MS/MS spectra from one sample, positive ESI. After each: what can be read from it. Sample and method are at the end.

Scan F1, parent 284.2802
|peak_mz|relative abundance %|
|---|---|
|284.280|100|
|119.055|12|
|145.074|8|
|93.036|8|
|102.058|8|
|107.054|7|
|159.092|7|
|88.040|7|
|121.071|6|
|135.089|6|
No confident formula. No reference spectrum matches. Retention time: 470 s.

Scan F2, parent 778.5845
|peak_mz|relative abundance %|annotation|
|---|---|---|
|778.584|100|C43H81NNaO9+ precursor|
|184.051|3|C12H8O2+•|
|775.546|1||
|776.656|1||
|776.568|1||
|496.315|1||
|616.525|1||
Tentative composition C43H81NNaO9+. This ion alone may not settle the call. Estimated probability 0.65. Retention time: 593 s.

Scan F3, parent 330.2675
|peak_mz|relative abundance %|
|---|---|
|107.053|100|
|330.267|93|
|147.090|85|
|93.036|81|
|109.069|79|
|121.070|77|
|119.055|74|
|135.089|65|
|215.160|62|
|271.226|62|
No confident formula. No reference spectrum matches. Retention time: 458 s.

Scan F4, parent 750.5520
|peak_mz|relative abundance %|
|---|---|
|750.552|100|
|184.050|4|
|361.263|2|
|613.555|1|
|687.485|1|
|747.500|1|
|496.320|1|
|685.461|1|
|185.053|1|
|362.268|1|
Tentative composition C41H77NNaO9+. This ion alone may not settle the call. Retention time: 554 s.

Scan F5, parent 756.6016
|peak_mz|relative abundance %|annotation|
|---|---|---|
|276.254|100|C15H34NO3+|
|558.523|26|C37H68NO2+|
|277.257|22||
|300.276|19||
|259.225|17||
|576.533|16||
|396.340|16|C28H44O+•|
|559.528|14|C34H71O5+|
|753.553|12||
|294.266|10||
Tentative composition C43H82NO9+. A better scan would help confirm this. Estimated probability 0.73. Retention time: 593 s.

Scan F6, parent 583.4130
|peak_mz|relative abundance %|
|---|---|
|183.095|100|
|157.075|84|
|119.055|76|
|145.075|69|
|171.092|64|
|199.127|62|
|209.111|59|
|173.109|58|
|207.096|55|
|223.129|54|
Fragments with one fitting formula: 171.092 C11H11N2+. No confident formula. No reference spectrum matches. Retention time: 494 s.

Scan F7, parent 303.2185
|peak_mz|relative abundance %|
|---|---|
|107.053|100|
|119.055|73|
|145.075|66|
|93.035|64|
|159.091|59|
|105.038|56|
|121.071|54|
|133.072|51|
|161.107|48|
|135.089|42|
Fragments with one fitting formula: 161.107 C10H13N2+. No confident formula. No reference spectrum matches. Retention time: 447 s.

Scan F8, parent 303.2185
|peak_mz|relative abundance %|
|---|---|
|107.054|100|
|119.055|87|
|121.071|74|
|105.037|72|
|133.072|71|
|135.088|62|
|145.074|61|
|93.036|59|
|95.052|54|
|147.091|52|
No confident formula. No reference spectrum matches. Retention time: 489 s.

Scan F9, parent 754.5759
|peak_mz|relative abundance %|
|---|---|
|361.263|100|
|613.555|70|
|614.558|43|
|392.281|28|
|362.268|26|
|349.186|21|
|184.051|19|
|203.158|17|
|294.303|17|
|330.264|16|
Tentative composition C43H81NO7P+. Retention time: 513 s.

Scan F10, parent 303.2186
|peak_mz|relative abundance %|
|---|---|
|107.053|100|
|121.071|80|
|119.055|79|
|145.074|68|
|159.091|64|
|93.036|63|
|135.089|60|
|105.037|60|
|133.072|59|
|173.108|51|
No confident formula. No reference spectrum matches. Retention time: 523 s.

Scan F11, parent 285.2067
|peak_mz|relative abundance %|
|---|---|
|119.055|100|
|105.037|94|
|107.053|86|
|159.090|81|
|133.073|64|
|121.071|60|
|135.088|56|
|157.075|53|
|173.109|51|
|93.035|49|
No confident formula. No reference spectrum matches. Retention time: 460 s.

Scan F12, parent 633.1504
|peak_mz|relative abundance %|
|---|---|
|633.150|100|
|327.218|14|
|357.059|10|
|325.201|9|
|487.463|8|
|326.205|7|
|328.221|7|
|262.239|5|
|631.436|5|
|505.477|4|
No confident formula. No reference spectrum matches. Retention time: 512 s.

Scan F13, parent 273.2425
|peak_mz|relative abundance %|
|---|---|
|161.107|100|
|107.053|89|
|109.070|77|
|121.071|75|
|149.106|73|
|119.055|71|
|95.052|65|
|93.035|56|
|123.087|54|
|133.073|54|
No confident formula. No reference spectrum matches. Retention time: 446 s.

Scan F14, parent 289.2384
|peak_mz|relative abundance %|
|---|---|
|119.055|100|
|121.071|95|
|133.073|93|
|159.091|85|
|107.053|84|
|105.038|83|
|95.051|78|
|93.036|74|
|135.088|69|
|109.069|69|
No confident formula. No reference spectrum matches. Retention time: 461 s.

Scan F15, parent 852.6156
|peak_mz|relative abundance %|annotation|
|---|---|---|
|667.602|100|C45H79O3+|
|665.589|57|C45H77O3+|
|668.605|47||
|184.050|44||
|666.593|32|C41H81NO3P+|
|687.482|12||
|85.066|11||
|669.611|11||
|183.188|7||
|850.584|7||
Tentative composition C48H87NO9P+. Estimated probability 0.52. Retention time: 564 s.

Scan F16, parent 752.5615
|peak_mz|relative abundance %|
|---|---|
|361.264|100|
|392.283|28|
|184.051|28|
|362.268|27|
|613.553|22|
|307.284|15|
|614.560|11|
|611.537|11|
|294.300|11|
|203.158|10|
Tentative composition C43H79NO7P+. A better scan would help confirm this. Retention time: 504 s.

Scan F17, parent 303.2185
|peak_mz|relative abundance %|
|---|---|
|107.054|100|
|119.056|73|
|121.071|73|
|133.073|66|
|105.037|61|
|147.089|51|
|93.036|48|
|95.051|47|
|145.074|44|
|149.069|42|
No confident formula. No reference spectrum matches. Retention time: 559 s.

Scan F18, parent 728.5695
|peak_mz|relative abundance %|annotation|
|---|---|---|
|276.254|100|C15H34NO3+|
|726.532|81||
|530.491|32||
|277.255|28||
|470.286|27|C25H42O8+•|
|272.243|27||
|184.051|23|C12H8O2+•|
|368.307|22|C26H40O+•|
|337.263|18||
|548.504|17|C35H66NO3+|
Probably HexCer 35:2;O3, C41H77NO9, as [M+H]+. Estimated probability 0.88. Retention time: 557 s.

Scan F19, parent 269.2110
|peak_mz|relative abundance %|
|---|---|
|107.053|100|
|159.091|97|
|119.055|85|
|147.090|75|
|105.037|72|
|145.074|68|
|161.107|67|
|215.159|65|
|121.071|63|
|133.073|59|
No confident formula. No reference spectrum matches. Retention time: 447 s.

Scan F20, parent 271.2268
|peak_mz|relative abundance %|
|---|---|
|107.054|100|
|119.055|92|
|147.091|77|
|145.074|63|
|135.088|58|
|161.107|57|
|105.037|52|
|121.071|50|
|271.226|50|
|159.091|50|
No confident formula. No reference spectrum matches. Retention time: 486 s.

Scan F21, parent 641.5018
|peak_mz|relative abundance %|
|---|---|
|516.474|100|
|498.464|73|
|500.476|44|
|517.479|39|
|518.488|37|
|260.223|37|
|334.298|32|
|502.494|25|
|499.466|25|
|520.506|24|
No confident formula. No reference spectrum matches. Retention time: 510 s.

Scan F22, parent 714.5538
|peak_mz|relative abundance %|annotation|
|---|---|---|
|262.237|100|C14H32NO3+|
|184.051|56||
|263.240|21||
|516.474|20||
|280.250|13||
|534.486|13|C34H64NO3+|
|250.237|10||
|517.479|7||
|272.242|7||
|535.489|6||
Probably HexCer 34:2;O3, C40H75NO9, as [M+H]+. Estimated probability 0.76. Retention time: 542 s.

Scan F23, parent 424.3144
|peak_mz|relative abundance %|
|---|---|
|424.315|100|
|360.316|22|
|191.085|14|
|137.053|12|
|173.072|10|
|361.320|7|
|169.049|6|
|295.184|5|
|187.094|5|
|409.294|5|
No confident formula. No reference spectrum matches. Retention time: 474 s.

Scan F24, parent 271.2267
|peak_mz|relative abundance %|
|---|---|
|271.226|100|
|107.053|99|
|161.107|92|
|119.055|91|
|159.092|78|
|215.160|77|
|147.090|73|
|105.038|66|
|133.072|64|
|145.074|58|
No confident formula. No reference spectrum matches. Retention time: 449 s.

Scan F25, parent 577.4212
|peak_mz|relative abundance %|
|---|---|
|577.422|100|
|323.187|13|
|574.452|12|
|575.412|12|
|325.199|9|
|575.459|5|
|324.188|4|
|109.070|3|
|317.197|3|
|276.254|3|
No confident formula. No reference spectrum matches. Retention time: 594 s.

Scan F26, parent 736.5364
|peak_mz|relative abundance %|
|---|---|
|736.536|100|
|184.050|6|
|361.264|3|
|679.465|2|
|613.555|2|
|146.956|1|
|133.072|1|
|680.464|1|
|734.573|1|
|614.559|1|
Tentative composition C40H75NNaO9+. This ion alone may not settle the call. Retention time: 542 s.

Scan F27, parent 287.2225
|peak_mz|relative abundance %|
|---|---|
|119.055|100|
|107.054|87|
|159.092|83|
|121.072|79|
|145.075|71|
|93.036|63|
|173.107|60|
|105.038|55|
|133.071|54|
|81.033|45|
Fragments with one fitting formula: 173.107 C11H13N2+, 81.033 C5H5O+. No confident formula. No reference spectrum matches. Retention time: 487 s.

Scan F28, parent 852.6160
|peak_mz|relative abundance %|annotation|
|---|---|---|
|667.603|100|C45H79O3+|
|668.606|59||
|184.050|38||
|665.586|26||
|669.612|18||
|666.588|10||
|169.172|8||
|428.306|7||
|849.721|7||
|85.066|6|C5H9O+|
Tentative composition C48H87NO9P+. Estimated probability 0.52. Retention time: 530 s.

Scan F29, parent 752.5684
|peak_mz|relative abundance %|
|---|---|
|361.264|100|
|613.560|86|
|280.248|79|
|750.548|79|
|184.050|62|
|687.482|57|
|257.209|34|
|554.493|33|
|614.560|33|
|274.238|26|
Tentative composition C43H78NO9+. Retention time: 562 s.

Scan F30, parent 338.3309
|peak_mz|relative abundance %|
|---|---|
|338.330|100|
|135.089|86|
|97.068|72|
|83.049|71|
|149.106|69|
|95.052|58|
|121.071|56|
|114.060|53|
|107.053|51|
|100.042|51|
Fragments with one fitting formula: 83.049 C5H7O+. No confident formula. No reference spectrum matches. Retention time: 522 s.

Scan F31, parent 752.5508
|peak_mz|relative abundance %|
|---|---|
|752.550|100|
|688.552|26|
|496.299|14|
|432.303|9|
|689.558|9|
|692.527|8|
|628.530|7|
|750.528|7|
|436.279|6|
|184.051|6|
Neutral losses: C2H4O2 to 692.527. No confident formula. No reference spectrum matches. Retention time: 588 s.

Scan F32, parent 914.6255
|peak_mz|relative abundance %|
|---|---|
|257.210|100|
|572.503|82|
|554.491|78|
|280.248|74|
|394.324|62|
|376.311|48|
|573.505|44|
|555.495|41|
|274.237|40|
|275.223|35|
No confident formula. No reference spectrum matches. Retention time: 524 s.

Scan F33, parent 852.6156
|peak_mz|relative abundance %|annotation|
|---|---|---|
|667.605|100|C45H79O3+|
|668.606|47||
|184.050|45||
|541.368|17||
|669.613|15||
|665.586|11||
|85.066|10||
|425.299|8||
|428.306|8||
|309.303|5||
Tentative composition C48H87NO9P+. Estimated probability 0.52. Retention time: 478 s.

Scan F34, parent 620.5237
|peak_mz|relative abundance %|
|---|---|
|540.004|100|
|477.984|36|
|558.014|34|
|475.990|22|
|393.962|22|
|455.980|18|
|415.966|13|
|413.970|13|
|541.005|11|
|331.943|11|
Reads as inorganic or metal-containing ion. Estimated probability 0.80. Retention time: 585 s.

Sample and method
Species: Sarcophyton glaucum
Instrument: maXis
Study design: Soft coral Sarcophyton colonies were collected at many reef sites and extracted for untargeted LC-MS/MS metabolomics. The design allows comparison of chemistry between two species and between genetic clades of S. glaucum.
Run details: material: soft coral tissue, dried; method: C18 reverse phase, ESI positive, maXis; genotype: clade F; latitude and longitude as deposited: 7.83 N, 134.52 E; extract: dichloromethane-methanol (1:1)
Title: Sarcophyton coral samples from Palau
Tags: coral
MassIVE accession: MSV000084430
